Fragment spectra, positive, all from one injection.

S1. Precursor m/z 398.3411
	67.0546(5) (C5H7+)
	70.0654(5) (C4H8N+)
	81.0700(11) (C6H9+)
	85.0285(7)
	95.0856(8) (C7H11+)
	109.1013(6) (C8H13+)
	129.0548(6)
	363.3013(6)
	381.3145(7) (C27H41O+ (NH3 lost))
	398.3420(100) (precursor)
Which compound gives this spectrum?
Tentative composition C27H44NO+. This scan alone may not settle the call. Confidence 0.77. Retention time: 3.9 min.
Chance of each structure: 16% Solanidine, CC1CCC2C(C)C3C(CC4C5CC=C6CC(O)CCC6(C)C5CCC43C)N2C1 as [M+H]+ | 8% Teinemine, CC1CCC(C(C)C2C(O)CC3C4CC=C5CC(O)CCC5(C)C4CCC32C)NC1 as [M+H-H2O]+ | 3% CC1=C2CC3C(CC=C4CC(O)CCC43C)C2CCC1C(C)C1CCC(C)CN1 as [M+H]+ | 73% other

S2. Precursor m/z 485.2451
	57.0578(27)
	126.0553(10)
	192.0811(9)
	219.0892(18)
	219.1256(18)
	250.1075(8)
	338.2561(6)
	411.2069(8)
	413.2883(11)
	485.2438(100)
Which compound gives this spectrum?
Small ions: 126.0553 C6H8NO2+. Formula: undetermined. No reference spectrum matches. Retention time: 3.9 min.

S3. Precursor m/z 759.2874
	297.1235(100) (C17H17N2O3+)
	298.1272(19)
	299.1398(10) (C17H19N2O3+)
	583.2559(15) (C33H35N4O6+)
	584.2581(7)
Which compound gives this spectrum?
Likely formula C39H42N4O12 ([M+H]+, ion C39H43N4O12+). Confidence 0.88. Retention time: 3.9 min.

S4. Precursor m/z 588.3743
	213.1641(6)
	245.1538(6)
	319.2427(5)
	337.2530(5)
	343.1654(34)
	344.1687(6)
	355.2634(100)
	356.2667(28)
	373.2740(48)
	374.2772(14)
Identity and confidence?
Likely formula C30H50O10 ([M+NH4]+, ion C30H54NO10+). Some main peaks are unassigned, so the spectrum may be mixed. Retention time: 3.9 min.

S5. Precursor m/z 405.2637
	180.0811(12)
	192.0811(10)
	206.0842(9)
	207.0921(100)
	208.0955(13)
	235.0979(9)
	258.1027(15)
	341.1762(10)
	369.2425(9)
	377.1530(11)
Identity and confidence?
Tentative composition C24H37O5+. This scan alone may not settle the call. Some main peaks are unassigned, so the spectrum may be mixed. Retention time: 3.9 min.

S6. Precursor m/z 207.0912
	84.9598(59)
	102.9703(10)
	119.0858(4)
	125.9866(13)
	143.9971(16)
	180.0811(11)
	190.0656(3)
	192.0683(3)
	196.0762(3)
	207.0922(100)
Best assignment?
Reads as calcium adduct ion (CaC8H15N4+). Confidence 0.71. Retention time: 3.9 min.

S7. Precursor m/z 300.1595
	69.0702(32) (C5H9+)
	86.0965(30) (C5H12N+)
	112.0759(92) (C6H10NO+)
	141.0702(21) (C11H9+)
	169.0650(66) (C12H9O+)
	180.1023(21) (C10H14NO2+)
	187.0758(23) (C12H11O2+)
	197.0603(24) (C13H9O2+)
	215.0707(100) (C13H11O3+ (C5H11N lost))
	300.1594(48) (precursor)
What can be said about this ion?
[M+H]+ of C18H21NO3; best candidate, uncertain: O=C(C=CC=CC=Cc1ccc(O)c(O)c1)N1CCCCC1. Confidence 0.55. Retention time: 4.0 min.
Chance of each structure for C18H21NO3 [M+H]+: 55% O=C(C=CC=CC=Cc1ccc(O)c(O)c1)N1CCCCC1 | 45% other

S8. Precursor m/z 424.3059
	235.1482(20)
	245.1536(20)
	253.1587(20)
	271.1693(35)
	317.2264(22)
	335.2370(48) (C24H31O+ (H11NO4 lost))
	353.2476(100) (C24H33O2+ (H9NO3 lost))
	354.2509(28)
	371.2581(36) (C24H35O3+ (2 H2O + NH3 lost))
	389.2687(21) (C24H37O4+ (H2O + NH3 lost))
Identity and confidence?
[M+NH4]+ of C24H38O5; best candidate, uncertain: 7-Ketodeoxycholic acid, CC(CCC(=O)O)C1CCC2C3C(=O)CC4CC(O)CCC4(C)C3CC(O)C12C. Confidence 0.67. Retention time: 4.0 min.
Chance of each structure for C24H38O5 [M+NH4]+: 67% 7-Ketodeoxycholic acid, CC(CCC(=O)O)C1CCC2C3C(=O)CC4CC(O)CCC4(C)C3CC(O)C12C | 33% other

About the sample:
Organism or sample type: Homo sapiens
Instrument: Q Exactive
Preparation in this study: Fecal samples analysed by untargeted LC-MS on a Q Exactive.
Clinical group: inflammatory bowel disease
Material: feces
Study: IBD Stool Samples Metabolomics
